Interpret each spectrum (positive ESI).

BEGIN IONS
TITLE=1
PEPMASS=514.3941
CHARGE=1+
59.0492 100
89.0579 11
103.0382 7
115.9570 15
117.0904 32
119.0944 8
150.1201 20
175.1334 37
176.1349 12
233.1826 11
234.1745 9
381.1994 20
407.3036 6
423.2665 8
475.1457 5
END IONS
C25H56NO9+; most likely C25H52O9 as [M+NH4]+. No structure assigned. Class: Organooxygen compounds. This scan alone may not settle the call. Estimated probability 0.83. RT 6.4 min.
Peak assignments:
59.0492: C3H7O+
103.0382: C4H7O3+
117.0904: C6H13O2+
175.1334: C9H19O3+
Structure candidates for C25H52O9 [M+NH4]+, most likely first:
14% COC(C)COC(C)COC(C)COC(C)COC(C)COC(C)COC(C)COC(C)CO
7% COCC(C)OCC(C)OCC(C)OCC(C)OCC(C)OCC(C)OCC(C)OCC(C)O
79% something else

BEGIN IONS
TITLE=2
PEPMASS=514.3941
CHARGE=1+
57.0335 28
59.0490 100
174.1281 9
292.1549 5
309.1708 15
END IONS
C25H56NO9+; most likely C25H52O9 as [M+NH4]+. No structure assigned. Class: Organooxygen compounds. This scan alone may not settle the call. Estimated probability 0.82. RT 6.4 min.
Peak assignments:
57.0335: C3H5O+
59.0490: C3H7O+
174.1281: C12H16N+
Structure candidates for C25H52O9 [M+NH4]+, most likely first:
14% COC(C)COC(C)COC(C)COC(C)COC(C)COC(C)COC(C)COC(C)CO
7% COCC(C)OCC(C)OCC(C)OCC(C)OCC(C)OCC(C)OCC(C)OCC(C)O
79% something else

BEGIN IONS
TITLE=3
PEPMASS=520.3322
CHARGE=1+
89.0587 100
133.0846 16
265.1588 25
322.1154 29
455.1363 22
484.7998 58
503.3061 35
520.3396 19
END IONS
[M+NH4]+ of C22H46O12, probably undecaethylene glycol, OCCOCCOCCOCCOCCOCCOCCOCCOCCOCCOCCO. Estimated probability 0.83. RT 6.4 min.
Peak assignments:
89.0587: C4H9O2+ (piece *CCOCCO)
265.1588: C19H21O+
503.3061: C22H47O12+
Structure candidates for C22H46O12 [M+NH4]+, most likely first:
83% undecaethylene glycol, OCCOCCOCCOCCOCCOCCOCCOCCOCCOCCOCCO
17% something else

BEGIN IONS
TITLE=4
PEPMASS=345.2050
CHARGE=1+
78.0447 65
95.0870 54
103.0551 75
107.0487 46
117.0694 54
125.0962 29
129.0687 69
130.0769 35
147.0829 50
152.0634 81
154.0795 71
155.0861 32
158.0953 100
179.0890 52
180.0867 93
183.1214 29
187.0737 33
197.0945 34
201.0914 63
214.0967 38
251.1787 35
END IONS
C21H29O4+; most likely C21H28O4 as [M+H]+. No structure assigned. RT 6.4 min.

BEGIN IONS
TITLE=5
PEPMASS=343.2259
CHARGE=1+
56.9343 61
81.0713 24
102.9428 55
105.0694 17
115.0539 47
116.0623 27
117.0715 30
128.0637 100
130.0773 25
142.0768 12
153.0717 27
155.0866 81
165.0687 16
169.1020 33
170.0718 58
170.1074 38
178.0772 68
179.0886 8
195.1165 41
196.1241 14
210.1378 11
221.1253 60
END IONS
Ion formula C22H31O3+; adduct and structure open. This scan alone may not settle the call. RT 6.5 min.

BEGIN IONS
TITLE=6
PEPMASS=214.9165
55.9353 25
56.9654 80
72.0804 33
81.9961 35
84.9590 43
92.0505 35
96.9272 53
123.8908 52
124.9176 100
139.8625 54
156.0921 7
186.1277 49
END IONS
Likely inorganic or metal-containing ion. Estimated probability 0.65. RT 6.5 min.

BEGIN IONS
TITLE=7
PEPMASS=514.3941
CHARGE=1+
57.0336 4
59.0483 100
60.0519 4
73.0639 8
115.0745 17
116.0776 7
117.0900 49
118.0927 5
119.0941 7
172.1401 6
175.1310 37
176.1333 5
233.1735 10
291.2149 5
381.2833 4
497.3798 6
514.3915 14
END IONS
C25H56NO9+; most likely C25H52O9 as [M+NH4]+. No structure assigned. This scan alone may not settle the call. Estimated probability 0.85. RT 6.5 min.
Peak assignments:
57.0336: C3H5O+
59.0483: C3H7O+
73.0639: C4H9O+
115.0745: C6H11O2+
117.0900: C6H13O2+
233.1735: C12H25O4+
381.2833: C19H41O7+
514.3915: C25H56NO9+ precursor
Structure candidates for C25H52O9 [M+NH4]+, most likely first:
14% COC(C)COC(C)COC(C)COC(C)COC(C)COC(C)COC(C)COC(C)CO
7% COCC(C)OCC(C)OCC(C)OCC(C)OCC(C)OCC(C)OCC(C)OCC(C)O
79% something else

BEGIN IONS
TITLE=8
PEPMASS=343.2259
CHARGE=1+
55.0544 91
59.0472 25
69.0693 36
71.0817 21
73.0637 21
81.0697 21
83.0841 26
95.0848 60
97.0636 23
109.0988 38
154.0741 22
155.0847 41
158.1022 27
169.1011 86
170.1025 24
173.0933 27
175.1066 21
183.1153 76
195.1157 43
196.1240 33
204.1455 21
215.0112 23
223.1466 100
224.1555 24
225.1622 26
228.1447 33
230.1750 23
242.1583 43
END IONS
Ion formula C22H31O3+; adduct and structure open. RT 6.5 min.

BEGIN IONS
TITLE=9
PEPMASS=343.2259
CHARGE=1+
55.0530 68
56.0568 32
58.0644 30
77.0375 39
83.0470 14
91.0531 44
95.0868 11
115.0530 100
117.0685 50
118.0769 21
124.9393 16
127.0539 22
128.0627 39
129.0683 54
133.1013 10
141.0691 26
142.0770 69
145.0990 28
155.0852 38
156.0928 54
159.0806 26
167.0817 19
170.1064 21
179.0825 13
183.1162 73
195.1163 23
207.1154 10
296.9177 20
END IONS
Ion formula probably C22H31O3+. RT 6.5 min.

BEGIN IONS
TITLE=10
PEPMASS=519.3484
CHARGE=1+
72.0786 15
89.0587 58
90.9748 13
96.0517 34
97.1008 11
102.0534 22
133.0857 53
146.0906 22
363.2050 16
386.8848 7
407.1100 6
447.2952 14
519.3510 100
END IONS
Ion formula C25H52NaO9+; adduct and structure open. This ion alone may not settle the call. RT 6.5 min.

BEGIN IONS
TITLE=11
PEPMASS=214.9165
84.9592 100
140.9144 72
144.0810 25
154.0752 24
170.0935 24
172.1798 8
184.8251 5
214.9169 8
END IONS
Likely inorganic or metal-containing ion. This scan alone may not settle the call. Estimated probability 0.71. RT 6.5 min.

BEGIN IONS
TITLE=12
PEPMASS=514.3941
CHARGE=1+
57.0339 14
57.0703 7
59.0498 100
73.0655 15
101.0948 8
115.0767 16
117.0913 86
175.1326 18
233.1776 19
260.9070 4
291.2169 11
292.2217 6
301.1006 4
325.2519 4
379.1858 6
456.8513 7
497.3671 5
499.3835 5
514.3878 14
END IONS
C25H56NO9+; most likely C25H52O9 as [M+NH4]+. No structure assigned. This scan alone may not settle the call. Estimated probability 0.85. RT 6.5 min.
Peak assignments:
57.0339: C3H5O+
57.0703: C4H9+
59.0498: C3H7O+
73.0655: C4H9O+
117.0913: C6H13O2+
175.1326: C9H19O3+
233.1776: C15H23NO+•
497.3671: C25H53O9+
Structure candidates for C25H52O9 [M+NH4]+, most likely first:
14% COC(C)COC(C)COC(C)COC(C)COC(C)COC(C)COC(C)COC(C)CO
7% COCC(C)OCC(C)OCC(C)OCC(C)OCC(C)OCC(C)OCC(C)OCC(C)O
79% something else

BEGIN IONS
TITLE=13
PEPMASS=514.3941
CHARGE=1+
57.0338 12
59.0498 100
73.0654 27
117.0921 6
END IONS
C25H56NO9+; most likely C25H52O9 as [M+NH4]+. No structure assigned. Class: Organooxygen compounds. Estimated probability 0.88. RT 6.5 min.
Peak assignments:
57.0338: C3H5O+
59.0498: C3H7O+
73.0654: C4H9O+
Structure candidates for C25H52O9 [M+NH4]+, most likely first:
16% COC(C)COC(C)COC(C)COC(C)COC(C)COC(C)COC(C)COC(C)CO
9% COCC(C)OCC(C)OCC(C)OCC(C)OCC(C)OCC(C)OCC(C)OCC(C)O
75% something else

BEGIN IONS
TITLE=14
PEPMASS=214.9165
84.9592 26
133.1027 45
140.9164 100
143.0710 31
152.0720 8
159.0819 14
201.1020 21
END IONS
Likely inorganic or metal-containing ion. This scan alone may not settle the call. Estimated probability 0.74. RT 6.5 min.

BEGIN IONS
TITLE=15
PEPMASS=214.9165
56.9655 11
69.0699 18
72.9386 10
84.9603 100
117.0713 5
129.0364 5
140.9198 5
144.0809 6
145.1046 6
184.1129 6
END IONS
Likely inorganic or metal-containing ion. This scan alone may not settle the call. Estimated probability 0.74. RT 6.5 min.

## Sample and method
Mass spectrometer: 6545 Q-TOF LC/MS
Sample: run type: blank
Data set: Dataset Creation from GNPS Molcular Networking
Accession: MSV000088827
